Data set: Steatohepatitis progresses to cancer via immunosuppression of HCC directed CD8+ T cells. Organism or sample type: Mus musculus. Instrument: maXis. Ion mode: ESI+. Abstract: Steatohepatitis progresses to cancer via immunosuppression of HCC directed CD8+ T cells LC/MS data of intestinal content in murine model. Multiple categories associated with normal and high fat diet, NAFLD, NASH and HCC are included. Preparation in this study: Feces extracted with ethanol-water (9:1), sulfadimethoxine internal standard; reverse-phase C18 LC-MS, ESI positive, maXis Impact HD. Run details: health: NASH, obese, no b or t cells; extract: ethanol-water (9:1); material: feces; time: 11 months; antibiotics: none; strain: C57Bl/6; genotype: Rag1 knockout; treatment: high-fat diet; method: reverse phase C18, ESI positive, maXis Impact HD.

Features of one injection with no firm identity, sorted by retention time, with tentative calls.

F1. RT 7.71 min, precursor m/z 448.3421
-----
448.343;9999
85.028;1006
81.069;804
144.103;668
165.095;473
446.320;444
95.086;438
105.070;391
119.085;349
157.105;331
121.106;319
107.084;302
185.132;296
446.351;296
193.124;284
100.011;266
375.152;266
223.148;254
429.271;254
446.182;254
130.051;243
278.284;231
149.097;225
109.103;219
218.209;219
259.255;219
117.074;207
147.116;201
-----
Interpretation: Best ion formula, uncertain: C27H46NO4+.

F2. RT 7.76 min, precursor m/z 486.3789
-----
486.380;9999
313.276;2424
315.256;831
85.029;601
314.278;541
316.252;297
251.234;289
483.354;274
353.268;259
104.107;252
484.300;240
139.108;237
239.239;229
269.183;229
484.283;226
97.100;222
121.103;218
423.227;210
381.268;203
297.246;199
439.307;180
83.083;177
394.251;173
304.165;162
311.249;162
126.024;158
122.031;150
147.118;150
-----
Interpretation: Fragments with one fitting formula: 147.118 C11H15+, 121.103 C9H13+, 104.107 C5H14NO+, 85.029 C4H5O2+. Candidate ion formulas, none certain: C27H52NO6+, score 0.44.

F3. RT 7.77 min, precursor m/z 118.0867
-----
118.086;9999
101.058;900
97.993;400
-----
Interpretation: Best ion formula, uncertain: C5H12NO2+. A better scan would help confirm this.

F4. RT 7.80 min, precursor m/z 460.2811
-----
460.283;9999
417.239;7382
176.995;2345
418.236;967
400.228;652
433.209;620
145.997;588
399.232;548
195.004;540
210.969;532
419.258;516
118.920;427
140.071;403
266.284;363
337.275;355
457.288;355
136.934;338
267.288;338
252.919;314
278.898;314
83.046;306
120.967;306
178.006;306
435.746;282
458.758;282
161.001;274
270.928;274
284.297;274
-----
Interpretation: Likely formula C21H44NO6P ([M+Na]+, ion C21H44NNaO6P+). Confidence 0.97.
Assigned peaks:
- m/z 460.283 precursor
- m/z 418.236 C18H38NNaO6P+ (C3H6 lost)
- m/z 417.239 C19H39NaO6P+ (C2H5N lost)
- m/z 399.232 C19H37NaO5P+ (C2H7NO lost)
- m/z 266.284 C18H36N+ (C3H8NaO6P lost)
- m/z 195.004 C3H9NaO6P+
- m/z 145.997 C2H6NNaO3P+
- m/z 140.071 C7H10NO2+
- m/z 83.046 C3H8NaO+

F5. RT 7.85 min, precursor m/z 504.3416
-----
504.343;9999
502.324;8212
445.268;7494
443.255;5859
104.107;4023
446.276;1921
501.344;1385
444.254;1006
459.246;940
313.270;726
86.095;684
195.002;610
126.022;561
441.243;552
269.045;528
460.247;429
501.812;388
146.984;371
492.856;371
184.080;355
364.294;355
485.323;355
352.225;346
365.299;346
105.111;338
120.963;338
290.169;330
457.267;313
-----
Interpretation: The ion is C24H52NNaO6P+. A better scan would help confirm this.

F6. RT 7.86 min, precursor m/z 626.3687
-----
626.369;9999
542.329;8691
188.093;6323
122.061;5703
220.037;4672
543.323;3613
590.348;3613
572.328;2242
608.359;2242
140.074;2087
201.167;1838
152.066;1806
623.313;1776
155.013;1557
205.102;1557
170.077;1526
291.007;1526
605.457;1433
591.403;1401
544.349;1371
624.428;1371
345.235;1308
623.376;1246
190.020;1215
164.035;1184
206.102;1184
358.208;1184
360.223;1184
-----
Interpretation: Mass differences fit H2O to 608.359, 2 H2O to 590.348.

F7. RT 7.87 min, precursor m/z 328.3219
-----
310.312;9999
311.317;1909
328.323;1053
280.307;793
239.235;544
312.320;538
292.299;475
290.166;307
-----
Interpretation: Likely formula C20H41NO2 ([M+H]+, ion C20H42NO2+). Confidence 0.82.
Structure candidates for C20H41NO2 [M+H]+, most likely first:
- 14% N,N-Dimethylsphingosine, CCCCCCCCCCCCCC=CC(O)C(CO)N(C)C
- 5% 2-(methylamino)nonadec-4-ene-1,3-diol, CCCCCCCCCCCCCCC=CC(O)C(CO)NC
- 81% not listed
Assigned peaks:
- m/z 328.323 precursor
- m/z 310.312 C20H40NO+ (H2O lost)
- m/z 292.299 C20H38N+ (2 H2O lost)

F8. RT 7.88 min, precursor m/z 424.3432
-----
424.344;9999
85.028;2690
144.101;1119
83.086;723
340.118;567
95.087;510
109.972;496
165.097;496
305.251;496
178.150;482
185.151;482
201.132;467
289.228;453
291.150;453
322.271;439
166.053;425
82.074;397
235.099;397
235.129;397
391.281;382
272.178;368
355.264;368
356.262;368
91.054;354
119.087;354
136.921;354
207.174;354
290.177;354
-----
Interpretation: Best ion formula, uncertain: C25H46NO4+.

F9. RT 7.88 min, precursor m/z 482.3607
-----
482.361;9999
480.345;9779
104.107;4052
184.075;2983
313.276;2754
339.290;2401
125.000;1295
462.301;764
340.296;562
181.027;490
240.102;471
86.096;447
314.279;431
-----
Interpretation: Probably LPC O-16:0, C24H52NO6P, as [M+H]+. Confidence 0.72.
Assigned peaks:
- m/z 482.361 precursor
- m/z 339.290 C21H39O3+ (C3H14NO3P lost)
- m/z 313.276 C19H37O3+ (C5H16NO3P lost)
- m/z 181.027 C5H10O5P+
- m/z 125.000 C2H6O4P+
- m/z 104.107 C5H14NO+
- m/z 86.096 C5H12N+

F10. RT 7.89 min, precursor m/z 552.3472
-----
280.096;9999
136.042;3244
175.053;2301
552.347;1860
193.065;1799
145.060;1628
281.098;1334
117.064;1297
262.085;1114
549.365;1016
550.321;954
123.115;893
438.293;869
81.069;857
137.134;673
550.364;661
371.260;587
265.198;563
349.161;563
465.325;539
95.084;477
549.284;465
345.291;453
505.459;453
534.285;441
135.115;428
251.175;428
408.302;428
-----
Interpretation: Best ion formula, uncertain: C30H51NO6P+. This ion alone may not settle the call. Confidence 0.55.
Assigned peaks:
- m/z 552.347 precursor
- m/z 349.161 C19H26O4P+
- m/z 265.198 C20H25+
- m/z 262.085 C10H17NO5P+
- m/z 175.053 C7H12O3P+
- m/z 137.134 C10H17+

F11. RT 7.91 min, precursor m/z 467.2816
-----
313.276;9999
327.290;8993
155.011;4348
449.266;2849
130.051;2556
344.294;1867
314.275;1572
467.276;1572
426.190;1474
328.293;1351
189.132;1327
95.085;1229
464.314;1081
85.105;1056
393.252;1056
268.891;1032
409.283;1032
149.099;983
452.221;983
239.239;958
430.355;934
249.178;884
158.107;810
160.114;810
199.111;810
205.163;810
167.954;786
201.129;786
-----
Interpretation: Best ion formula, uncertain: C22H44O8P+. A better scan would help confirm this. Confidence 0.80.
Assigned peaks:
- m/z 467.276 precursor
- m/z 449.266 C22H42O7P+ (H2O lost)
- m/z 327.290 C20H39O3+ (C2H5O5P lost)
- m/z 313.276 C19H37O3+ (C3H7O5P lost)
- m/z 239.239 C16H31O+
- m/z 201.129 C14H17O+
- m/z 155.011 C3H8O5P+
- m/z 95.085 C7H11+

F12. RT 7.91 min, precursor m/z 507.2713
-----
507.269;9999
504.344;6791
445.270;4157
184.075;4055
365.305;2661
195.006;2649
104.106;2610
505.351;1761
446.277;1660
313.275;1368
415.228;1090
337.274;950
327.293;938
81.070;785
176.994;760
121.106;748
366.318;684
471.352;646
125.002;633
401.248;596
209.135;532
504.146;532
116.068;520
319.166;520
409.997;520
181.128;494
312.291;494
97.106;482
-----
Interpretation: Fragments with one fitting formula: 104.106 C5H14NO+, 81.070 C6H9+.

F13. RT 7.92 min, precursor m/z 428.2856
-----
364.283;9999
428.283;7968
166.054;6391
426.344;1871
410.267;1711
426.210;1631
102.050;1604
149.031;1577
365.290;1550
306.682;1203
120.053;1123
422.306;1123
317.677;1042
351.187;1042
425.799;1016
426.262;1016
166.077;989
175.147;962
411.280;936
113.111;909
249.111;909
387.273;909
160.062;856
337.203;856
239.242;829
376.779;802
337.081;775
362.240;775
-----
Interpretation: Likely formula C23H41NO4S ([M+H]+, ion C23H42NO4S+). A better scan would help confirm this. Confidence 0.78.
Assigned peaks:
- m/z 428.283 precursor
- m/z 364.283 C22H38NO3+ (CH4OS lost)
- m/z 362.240 C18H36NO4S+ (C5H6 lost)
- m/z 166.054 C5H12NO3S+
- m/z 160.062 C6H10NO4+

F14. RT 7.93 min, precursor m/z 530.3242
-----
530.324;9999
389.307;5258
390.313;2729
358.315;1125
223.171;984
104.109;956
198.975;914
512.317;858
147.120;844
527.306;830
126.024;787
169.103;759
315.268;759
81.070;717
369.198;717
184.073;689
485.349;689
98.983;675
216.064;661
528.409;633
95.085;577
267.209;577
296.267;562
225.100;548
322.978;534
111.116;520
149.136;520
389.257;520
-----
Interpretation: Best ion formula, uncertain: C27H49NO7P+. Class: Glycerophospholipids. Confidence 0.82.
Assigned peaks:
- m/z 530.324 precursor
- m/z 512.317 C27H47NO6P+ (H2O lost)
- m/z 390.313 C21H45NO3P+ (C6H4O4 lost)
- m/z 389.307 C25H41O3+ (C2H8NO4P lost)
- m/z 315.268 C22H35O+
- m/z 267.209 C13H32O3P+
- m/z 223.171 C14H23O2+
- m/z 216.064 C5H15NO6P+
- m/z 184.073 C5H15NO4P+
- m/z 169.103 C13H13+
- m/z 111.116 C8H15+
- m/z 98.983 H4O4P+
- m/z 95.085 C7H11+
- m/z 81.070 C6H9+

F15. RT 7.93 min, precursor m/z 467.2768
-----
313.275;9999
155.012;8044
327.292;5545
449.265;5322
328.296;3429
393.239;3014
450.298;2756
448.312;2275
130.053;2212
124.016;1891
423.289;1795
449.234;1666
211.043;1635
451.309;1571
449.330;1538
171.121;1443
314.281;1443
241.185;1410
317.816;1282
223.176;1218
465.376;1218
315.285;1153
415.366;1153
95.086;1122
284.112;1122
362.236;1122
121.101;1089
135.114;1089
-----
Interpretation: Best ion formula, uncertain: C22H44O8P+. A better scan would help confirm this. Confidence 0.89.
Assigned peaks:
- m/z 449.265 C22H42O7P+ (H2O lost)
- m/z 423.289 C21H44O6P+ (CO2 lost)
- m/z 393.239 C19H38O6P+ (C3H6O2 lost)
- m/z 327.292 C20H39O3+ (C2H5O5P lost)
- m/z 313.275 C19H37O3+ (C3H7O5P lost)
- m/z 155.012 C3H8O5P+
- m/z 121.101 C9H13+
- m/z 95.086 C7H11+
